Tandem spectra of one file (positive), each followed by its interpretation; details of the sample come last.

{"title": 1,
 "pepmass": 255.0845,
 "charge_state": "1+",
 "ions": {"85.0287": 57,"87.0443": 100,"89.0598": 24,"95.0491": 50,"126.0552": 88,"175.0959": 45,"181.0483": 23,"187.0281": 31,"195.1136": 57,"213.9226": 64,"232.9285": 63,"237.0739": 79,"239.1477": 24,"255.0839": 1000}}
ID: Precursor loses H2O to 237.0739. Small ions: 89.0598 C4H9O2+, 87.0443 C4H7O2+, 85.0287 C4H5O2+. Possible markers: 89.0598 (polyethylene glycol unit). RT 0.5 min.

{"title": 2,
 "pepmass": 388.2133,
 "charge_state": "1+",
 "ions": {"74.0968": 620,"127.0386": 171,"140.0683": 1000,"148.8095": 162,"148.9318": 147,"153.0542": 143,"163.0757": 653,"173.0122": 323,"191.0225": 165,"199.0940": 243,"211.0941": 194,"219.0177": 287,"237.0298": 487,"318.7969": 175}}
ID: Tentative composition C22H30NO5+. This scan alone may not settle the call. RT 0.5 min.

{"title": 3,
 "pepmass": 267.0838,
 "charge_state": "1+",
 "ions": {"73.0287": [65, "C3H5O2+"],"85.0284": [74, "C4H5O2+"],"99.0439": [81, "C5H7O2+"],"113.9635": 68,"136.0619": 524,"147.0441": [64, "C9H7O2+"],"153.0544": [52, "C8H9O3+"],"177.0547": [184, "C10H9O3+ loss of CH7NaO3"],"193.0856": [72, "C11H13O3+ loss of H3NaO3"],"205.0481": [51, "C9H10NaO4+ loss of C2H6O2"],"207.0649": [58, "C11H11O4+ loss of H5NaO2"],"235.0574": [154, "C10H12NaO5+ loss of CH4O"],"249.1475": 51,"267.0836": [1000, "C11H16NaO6+ precursor"]}}
ID: Tentative composition C11H16NaO6+. This scan alone may not settle the call. (p = 0.74). RT 0.5 min.

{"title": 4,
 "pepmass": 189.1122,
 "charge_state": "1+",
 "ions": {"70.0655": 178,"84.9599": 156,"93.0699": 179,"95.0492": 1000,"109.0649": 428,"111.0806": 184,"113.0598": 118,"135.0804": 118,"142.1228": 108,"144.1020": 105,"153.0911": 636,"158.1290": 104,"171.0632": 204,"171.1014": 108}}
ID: Precursor loses H2O to 171.1014, 2 H2O to 153.0911, 3 H2O to 135.0804. Small ions: 70.0655 C4H8N+. Possible markers: 70.0655 (proline immonium). RT 0.5 min.

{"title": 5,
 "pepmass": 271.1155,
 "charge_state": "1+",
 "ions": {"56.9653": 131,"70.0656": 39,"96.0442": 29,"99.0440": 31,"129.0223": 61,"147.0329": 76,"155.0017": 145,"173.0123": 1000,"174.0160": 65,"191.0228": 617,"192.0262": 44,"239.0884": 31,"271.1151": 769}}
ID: Tentative composition C11H20NaO6+. This scan alone may not settle the call. Some main peaks are unassigned, so the spectrum may be mixed. RT 0.5 min.

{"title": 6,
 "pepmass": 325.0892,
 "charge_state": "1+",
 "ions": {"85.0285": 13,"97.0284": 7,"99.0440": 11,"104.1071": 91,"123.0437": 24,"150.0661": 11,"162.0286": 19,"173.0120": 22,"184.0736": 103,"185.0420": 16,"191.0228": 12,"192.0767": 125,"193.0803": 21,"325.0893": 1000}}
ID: Small ions: 104.1071 C5H14NO+, 85.0285 C4H5O2+. Possible markers: 104.1071 (choline). RT 0.5 min.

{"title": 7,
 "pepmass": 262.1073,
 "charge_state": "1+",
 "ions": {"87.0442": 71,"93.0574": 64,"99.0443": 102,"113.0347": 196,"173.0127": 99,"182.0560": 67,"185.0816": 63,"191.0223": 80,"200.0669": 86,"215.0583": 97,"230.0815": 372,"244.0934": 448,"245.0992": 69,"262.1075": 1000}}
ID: Likely formula C14H15NO4 ([M+H]+, ion C14H16NO4+). RT 0.5 min.

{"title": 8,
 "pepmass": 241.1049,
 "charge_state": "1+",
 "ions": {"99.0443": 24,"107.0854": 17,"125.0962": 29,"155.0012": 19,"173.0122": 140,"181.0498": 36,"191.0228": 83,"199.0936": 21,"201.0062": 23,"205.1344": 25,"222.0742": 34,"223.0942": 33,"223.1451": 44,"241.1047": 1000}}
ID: Tentative composition C10H18NaO5+. This ion alone may not settle the call. RT 0.5 min.

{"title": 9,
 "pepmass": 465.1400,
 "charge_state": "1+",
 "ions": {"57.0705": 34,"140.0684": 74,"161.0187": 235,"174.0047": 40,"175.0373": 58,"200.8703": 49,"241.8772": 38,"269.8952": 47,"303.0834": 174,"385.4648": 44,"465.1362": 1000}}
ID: Tentative composition C20H26NaO11+. This scan alone may not settle the call. RT 0.5 min.

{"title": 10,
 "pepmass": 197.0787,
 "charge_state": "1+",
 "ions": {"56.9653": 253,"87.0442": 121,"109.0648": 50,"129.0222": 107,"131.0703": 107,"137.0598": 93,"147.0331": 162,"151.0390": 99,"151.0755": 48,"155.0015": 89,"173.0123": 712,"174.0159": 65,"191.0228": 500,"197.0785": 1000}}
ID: Tentative composition C8H14NaO4+. This scan alone may not settle the call. Some main peaks are unassigned, so the spectrum may be mixed. RT 0.5 min.

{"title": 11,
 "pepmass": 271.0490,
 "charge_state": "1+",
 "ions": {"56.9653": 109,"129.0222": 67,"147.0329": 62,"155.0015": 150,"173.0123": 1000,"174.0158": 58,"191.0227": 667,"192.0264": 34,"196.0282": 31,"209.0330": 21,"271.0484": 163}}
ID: Reads as metal adduct ion. (p = 0.67). RT 0.5 min.

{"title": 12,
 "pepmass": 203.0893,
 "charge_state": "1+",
 "ions": {"84.0809": 93,"85.0285": [86, "C4H5O2+"],"98.0963": 66,"99.0441": [101, "C5H7O2+"],"125.0598": [96, "C7H9O2+ loss of H7NaO3"],"130.0866": 67,"139.0753": 71,"143.0339": 91,"144.1020": 145,"158.1177": 572,"167.0703": 91,"171.0629": [1000, "C6H12NaO4+ loss of CH4O"],"172.0664": 70,"203.0890": [334, "C7H16NaO5+ precursor"]}}
ID: Likely formula C7H16O5 ([M+Na]+, ion C7H16NaO5+). This scan alone may not settle the call. (p = 0.90). RT 0.5 min.
Candidates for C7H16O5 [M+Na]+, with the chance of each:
- COC(CC(O)C(O)CO)OC (in silico) (0.07)
- COC(OC)C(O)C(O)C(C)O (in silico) (0.04)
- something else (0.89)

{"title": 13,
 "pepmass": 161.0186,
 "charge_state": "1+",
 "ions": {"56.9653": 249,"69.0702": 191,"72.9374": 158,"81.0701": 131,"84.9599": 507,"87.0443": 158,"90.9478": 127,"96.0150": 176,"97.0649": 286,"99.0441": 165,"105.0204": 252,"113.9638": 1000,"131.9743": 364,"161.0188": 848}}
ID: No confident match or formula. RT 0.5 min.

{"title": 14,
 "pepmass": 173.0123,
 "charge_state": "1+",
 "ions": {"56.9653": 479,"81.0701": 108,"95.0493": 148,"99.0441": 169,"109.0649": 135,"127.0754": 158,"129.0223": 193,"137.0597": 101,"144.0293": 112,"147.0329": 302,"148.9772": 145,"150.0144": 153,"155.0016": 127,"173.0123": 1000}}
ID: Probably not a sample metabolite as such: calcium adduct ion, CaC5H9O4+. (p = 0.53). RT 0.5 min.

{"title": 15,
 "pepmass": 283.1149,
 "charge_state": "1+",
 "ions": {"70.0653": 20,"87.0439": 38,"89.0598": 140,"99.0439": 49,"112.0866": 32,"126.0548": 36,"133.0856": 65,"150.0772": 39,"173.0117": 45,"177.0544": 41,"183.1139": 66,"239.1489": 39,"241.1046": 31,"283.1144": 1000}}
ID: Precursor loses C2H2O to 241.1046. Formula candidates: C10H15N6O4+ 0.77. The first would be C10H14N6O4 as [M+H]+. If C10H15N6O4+: assigned ions: 241.1046 C8H13N6O3+, 150.0772 C6H8N5+, 133.0856 C6H13O3+, 126.0548 C6H8NO2+, 112.0866 C5H10N3+, 99.0439 C5H7O2+, 89.0598 C4H9O2+, 87.0439 C4H7O2+, 70.0653 C4H8N+. RT 0.5 min.

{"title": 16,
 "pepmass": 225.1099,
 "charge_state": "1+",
 "ions": {"71.0495": [16, "C4H7O+"],"87.0441": [16, "C4H7O2+"],"95.0492": [22, "C6H7O+"],"99.0442": [34, "C5H7O2+"],"123.0439": [14, "C7H7O2+"],"155.9749": 20,"165.0546": 13,"177.9565": 15,"179.0697": 15,"200.9728": 19,"207.0657": 20,"207.0995": [26, "C10H16NaO3+ loss of H2O"],"207.1382": 17,"225.1098": [1000, "C10H18NaO4+ precursor"]}}
ID: Likely formula C10H18O4 ([M+Na]+, ion C10H18NaO4+). (p = 0.77). RT 0.5 min.

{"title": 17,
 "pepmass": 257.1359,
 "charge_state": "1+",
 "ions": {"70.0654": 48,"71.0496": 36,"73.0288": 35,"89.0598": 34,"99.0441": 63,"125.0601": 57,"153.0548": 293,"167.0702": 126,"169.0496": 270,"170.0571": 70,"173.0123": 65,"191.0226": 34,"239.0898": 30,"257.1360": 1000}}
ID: Small ions: 89.0598 C4H9O2+, 73.0288 C3H5O2+, 71.0496 C4H7O+, 70.0654 C4H8N+. Possible markers: 70.0654 (proline immonium). RT 0.5 min.

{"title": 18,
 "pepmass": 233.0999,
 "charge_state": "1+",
 "ions": {"84.9599": 66,"95.0493": [62, "C6H7O+"],"99.0442": [128, "C5H7O2+"],"113.0597": [52, "C6H9O2+"],"151.0757": 53,"169.0862": 56,"171.9818": 97,"173.0813": [129, "C8H13O4+ loss of H5NaO2"],"181.0858": 70,"197.0811": 54,"199.0965": 66,"215.0894": [985, "C8H16NaO5+ loss of H2O"],"216.0914": 94,"233.0999": [1000, "C8H18NaO6+ precursor"]}}
ID: Tentative composition C8H18NaO6+. (p = 0.56). RT 0.5 min.

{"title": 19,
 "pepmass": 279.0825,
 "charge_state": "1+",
 "ions": {"57.0705": [81, "C4H9+"],"85.0286": [143, "C4H5O2+"],"95.0493": [72, "C6H7O+"],"97.0646": [81, "C6H9O+"],"99.0442": [217, "C5H7O2+"],"101.0598": [167, "C5H9O2+"],"103.0392": [83, "C4H7O3+"],"109.0648": [73, "C7H9O+"],"113.0597": [74, "C6H9O2+"],"123.0442": [1000, "C7H7O2+"],"149.0237": [744, "C8H5O3+"],"181.0856": [73, "C10H13O3+ loss of C2H3NaO3"],"227.0921": [80, "C11H15O5+ loss of CHNaO"],"279.0832": [952, "C12H16NaO6+ precursor"]}}
ID: Tentative composition C12H16NaO6+. This scan alone may not settle the call. (p = 0.81). RT 0.5 min.
Candidates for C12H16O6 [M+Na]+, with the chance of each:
- phenylglucoside, OCC1OC(Oc2ccccc2)C(O)C(O)C1O (0.15)
- something else (0.85)

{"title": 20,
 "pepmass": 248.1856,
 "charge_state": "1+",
 "ions": {"85.0649": [553, "C5H9O+"],"88.0758": 267,"97.0652": [190, "C6H9O+"],"99.0442": [202, "C5H7O2+"],"121.1013": [207, "C9H13+"],"124.0870": 357,"149.0957": [251, "C10H13O+ loss of C2H13NO3"],"152.0702": 124,"153.0551": 129,"161.0964": 321,"167.0705": 127,"167.1069": [1000, "C10H15O2+ loss of C2H11NO2"],"173.0120": 257,"213.0752": 234}}
ID: Tentative composition C12H26NO4+. (p = 0.65). RT 0.5 min.

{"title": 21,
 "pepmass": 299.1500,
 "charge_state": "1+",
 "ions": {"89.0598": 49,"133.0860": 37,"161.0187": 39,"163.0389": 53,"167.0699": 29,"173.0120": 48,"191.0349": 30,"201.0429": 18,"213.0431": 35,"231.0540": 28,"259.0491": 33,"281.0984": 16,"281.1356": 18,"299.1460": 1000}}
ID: Small ions: 89.0598 C4H9O2+. Possible markers: 89.0598 (polyethylene glycol unit). RT 0.6 min.

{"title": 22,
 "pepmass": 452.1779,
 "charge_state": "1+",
 "ions": {"69.0338": [325, "C4H5O+"],"73.0288": [405, "C3H5O2+"],"85.0286": [546, "C4H5O2+"],"87.0441": [300, "C4H7O2+"],"97.0285": [646, "C5H5O2+"],"109.0285": [500, "C6H5O2+"],"115.0391": [924, "C5H7O3+"],"127.0392": [239, "C6H7O3+"],"133.0497": [783, "C5H9O4+"],"141.0547": [1000, "C7H9O3+"],"145.0494": [333, "C6H9O4+"],"165.0546": [242, "C9H9O3+"],"177.0549": [208, "C10H9O3+"],"237.0759": [211, "C12H13O5+"]}}
ID: [M+NH4]+ of C18H26O12; a weak lead is COc1cc(OC2OC(COC3OCC(O)(CO)C3O)C(O)C(O)C2O)ccc1O or something close to it. (p = 0.52). RT 0.6 min.
Candidates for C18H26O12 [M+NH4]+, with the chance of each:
- COc1cc(OC2OC(COC3OCC(O)(CO)C3O)C(O)C(O)C2O)ccc1O (0.32)
- COc1cc(OC2OC(CO)C(O)C(O)C2OC2OCC(O)(CO)C2O)ccc1O (0.05)
- something else (0.63)

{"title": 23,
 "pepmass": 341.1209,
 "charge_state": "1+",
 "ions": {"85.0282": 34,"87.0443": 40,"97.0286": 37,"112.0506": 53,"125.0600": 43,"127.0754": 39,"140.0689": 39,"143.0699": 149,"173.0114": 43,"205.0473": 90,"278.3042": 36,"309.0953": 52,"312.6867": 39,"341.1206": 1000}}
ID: Precursor loses CH4O to 309.0953. Small ions: 125.0600 C7H9O2+, 87.0443 C4H7O2+, 85.0282 C4H5O2+. RT 0.6 min.

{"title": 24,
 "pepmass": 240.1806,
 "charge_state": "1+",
 "ions": {"59.0496": 32,"89.0598": [569, "C4H9O2+"],"90.0632": 27,"105.0336": 76,"107.0704": [49, "C4H11O3+ from *OCCOCCO"],"133.0859": 298,"134.0892": 22,"151.0966": [49, "C6H15O4+ from *OCCOCCOCCO"],"163.0755": 63,"177.1124": [60, "C8H17O4+ loss of C2H9NO"],"195.1227": [1000, "C8H19O5+ loss of C2H7N"],"196.1261": 107,"223.0940": 34}}
ID: [M+NH4]+ of C10H22O5, probably 3,6,9,12-Tetraoxatetradecan-1-ol, CCOCCOCCOCCOCCO. (p = 0.73). RT 0.6 min.
Candidates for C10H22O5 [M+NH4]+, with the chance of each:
- 3,6,9,12-Tetraoxatetradecan-1-ol, CCOCCOCCOCCOCCO (0.73)
- something else (0.27)

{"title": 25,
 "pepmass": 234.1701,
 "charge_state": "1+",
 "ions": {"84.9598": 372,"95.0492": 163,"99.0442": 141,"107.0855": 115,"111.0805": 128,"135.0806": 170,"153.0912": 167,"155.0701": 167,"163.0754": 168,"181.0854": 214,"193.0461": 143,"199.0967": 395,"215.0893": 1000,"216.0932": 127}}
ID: Likely formula C11H20O4 ([M+NH4]+, ion C11H24NO4+). RT 0.6 min.

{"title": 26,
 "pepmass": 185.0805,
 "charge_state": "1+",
 "ions": {"84.9598": 1000,"85.0649": [513, "C5H9O+"],"97.0648": [275, "C6H9O+ loss of C3H4O3"],"102.0914": 689,"107.0855": [272, "C8H11+ loss of CH2O4"],"109.0649": [425, "C7H9O+ loss of C2H4O3"],"117.9798": 400,"121.0648": [288, "C8H9O+ loss of CH2O2 + H2O"],"125.0597": [519, "C7H9O2+ loss of C2H4O2"],"139.0755": [258, "C8H11O2+ loss of CH2O2"],"141.0546": [410, "C7H9O3+ loss of C2H4O"],"153.0547": [363, "C8H9O3+ loss of CH4O"],"167.1069": 304,"185.0803": [385, "C9H13O4+ precursor"]}}
ID: Likely formula C9H12O4 ([M+H]+, ion C9H13O4+). (p = 0.73). RT 0.6 min.

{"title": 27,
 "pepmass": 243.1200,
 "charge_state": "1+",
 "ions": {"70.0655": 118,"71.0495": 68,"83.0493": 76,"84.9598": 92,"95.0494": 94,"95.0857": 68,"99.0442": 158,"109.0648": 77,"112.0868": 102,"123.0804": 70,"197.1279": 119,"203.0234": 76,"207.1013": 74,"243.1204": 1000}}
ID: Small ions: 71.0495 C4H7O+, 70.0655 C4H8N+. Possible markers: 70.0655 (proline immonium). RT 0.6 min.

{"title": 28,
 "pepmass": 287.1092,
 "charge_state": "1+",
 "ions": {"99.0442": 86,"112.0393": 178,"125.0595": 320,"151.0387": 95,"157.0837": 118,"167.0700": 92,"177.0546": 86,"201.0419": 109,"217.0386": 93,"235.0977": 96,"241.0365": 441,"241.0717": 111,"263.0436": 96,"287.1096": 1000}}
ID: Unassigned. RT 0.6 min.

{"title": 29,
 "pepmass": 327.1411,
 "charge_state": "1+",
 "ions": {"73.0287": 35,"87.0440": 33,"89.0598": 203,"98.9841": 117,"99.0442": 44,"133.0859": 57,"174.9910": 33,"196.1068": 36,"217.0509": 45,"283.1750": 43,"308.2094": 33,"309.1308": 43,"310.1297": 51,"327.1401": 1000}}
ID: Precursor loses H2O to 309.1308. Formula candidates: C14H24NaO7+ 0.61. The first would be C14H24O7 as [M+Na]+. If C14H24NaO7+: fragment formulas: 309.1308 C14H22NaO6+, 133.0859 C6H13O3+, 99.0442 C5H7O2+, 89.0598 C4H9O2+, 87.0440 C4H7O2+, 73.0287 C3H5O2+. RT 0.6 min.

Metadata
Sample origin: Homo sapiens
Instrument: Q Exactive
Sample metadata: material: arm skin swab; time: day 6; method: C18 reverse phase, positive ESI, Q Exactive; extract: ethanol-water (9:1)
